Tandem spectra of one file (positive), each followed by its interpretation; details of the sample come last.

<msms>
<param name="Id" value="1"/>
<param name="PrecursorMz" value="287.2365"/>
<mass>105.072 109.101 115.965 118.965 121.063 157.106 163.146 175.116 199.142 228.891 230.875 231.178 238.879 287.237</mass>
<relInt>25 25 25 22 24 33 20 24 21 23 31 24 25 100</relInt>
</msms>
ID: Tentative composition C20H31O+. Much of the strong signal is not assigned to this ion. RT = 819 s

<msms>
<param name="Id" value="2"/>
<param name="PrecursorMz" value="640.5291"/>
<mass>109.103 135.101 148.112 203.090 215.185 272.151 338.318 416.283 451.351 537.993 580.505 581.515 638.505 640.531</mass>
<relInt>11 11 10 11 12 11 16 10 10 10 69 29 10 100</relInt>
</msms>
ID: Precursor loses C2H4O2 to 580.505. Fragments with one fitting formula: 148.112 C10H14N+, 135.101 C6H15O3+. RT = 823 s

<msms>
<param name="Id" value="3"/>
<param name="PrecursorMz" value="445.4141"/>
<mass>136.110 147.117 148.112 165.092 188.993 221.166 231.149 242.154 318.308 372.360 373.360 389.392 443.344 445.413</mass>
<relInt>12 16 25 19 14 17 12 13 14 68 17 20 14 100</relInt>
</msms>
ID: Fragments with one fitting formula: 165.092 C10H13O2+, 148.112 C10H14N+, 147.117 C11H15+. Ranked ion formulas (unconfirmed): C29H53N2O+, score 0.31. RT = 825 s

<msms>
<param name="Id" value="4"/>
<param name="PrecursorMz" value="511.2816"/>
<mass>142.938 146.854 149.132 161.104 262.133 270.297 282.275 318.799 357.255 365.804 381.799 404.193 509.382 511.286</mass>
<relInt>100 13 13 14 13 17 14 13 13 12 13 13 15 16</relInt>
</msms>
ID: Fragments with one fitting formula: 149.132 C11H17+. RT = 833 s

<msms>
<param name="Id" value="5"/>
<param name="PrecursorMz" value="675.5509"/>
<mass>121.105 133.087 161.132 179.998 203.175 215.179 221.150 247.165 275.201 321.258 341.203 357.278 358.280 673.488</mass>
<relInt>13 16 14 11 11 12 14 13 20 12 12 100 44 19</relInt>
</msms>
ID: Tentative composition C42H75O6+. This scan alone may not settle the call. RT = 839 s

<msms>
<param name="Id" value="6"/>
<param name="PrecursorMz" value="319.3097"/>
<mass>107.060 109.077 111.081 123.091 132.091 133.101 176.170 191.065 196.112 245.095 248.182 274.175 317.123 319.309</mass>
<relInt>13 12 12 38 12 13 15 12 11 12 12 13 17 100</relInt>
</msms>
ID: Tentative composition C21H39N2+. This scan alone may not settle the call. RT = 845 s

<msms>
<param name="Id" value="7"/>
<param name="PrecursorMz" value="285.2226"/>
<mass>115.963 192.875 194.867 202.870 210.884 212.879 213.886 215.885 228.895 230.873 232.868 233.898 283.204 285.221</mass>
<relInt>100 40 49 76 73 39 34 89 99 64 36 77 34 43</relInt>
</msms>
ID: No confident match or formula. RT = 869 s

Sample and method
Organisms in the study include: Homo sapiens, Rattus norvegicus
Instrument: maXis
Preparation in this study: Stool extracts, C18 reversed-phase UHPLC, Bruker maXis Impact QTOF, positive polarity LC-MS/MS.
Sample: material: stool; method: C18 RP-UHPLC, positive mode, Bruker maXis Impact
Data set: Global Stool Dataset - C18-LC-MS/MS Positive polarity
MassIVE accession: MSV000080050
